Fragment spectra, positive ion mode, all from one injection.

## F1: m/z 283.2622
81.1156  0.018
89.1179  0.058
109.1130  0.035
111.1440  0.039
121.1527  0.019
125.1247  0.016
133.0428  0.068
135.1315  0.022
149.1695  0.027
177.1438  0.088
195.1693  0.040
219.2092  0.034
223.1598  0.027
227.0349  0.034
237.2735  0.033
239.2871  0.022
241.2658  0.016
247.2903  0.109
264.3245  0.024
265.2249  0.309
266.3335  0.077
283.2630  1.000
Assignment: Ion formula probably C18H35O2+. Observed at 8.9 min.

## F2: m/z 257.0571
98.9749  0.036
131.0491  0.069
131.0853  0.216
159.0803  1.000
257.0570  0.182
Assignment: Neutral losses: H3PO4 to 159.0803. Small ions: 131.0853 C10H11+. Formula candidates: C11H14O5P+ (76% of fragment height); C12H14ClO4+ (76% of fragment height). Observed at 3.0 min.

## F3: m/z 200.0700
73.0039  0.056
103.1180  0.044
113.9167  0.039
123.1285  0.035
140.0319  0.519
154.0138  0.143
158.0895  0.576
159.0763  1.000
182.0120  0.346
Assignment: No annotation. Observed at 1.1 min.

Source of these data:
Organism: Homo sapiens
Mass spectrometer: LTQ Velos ETD
Run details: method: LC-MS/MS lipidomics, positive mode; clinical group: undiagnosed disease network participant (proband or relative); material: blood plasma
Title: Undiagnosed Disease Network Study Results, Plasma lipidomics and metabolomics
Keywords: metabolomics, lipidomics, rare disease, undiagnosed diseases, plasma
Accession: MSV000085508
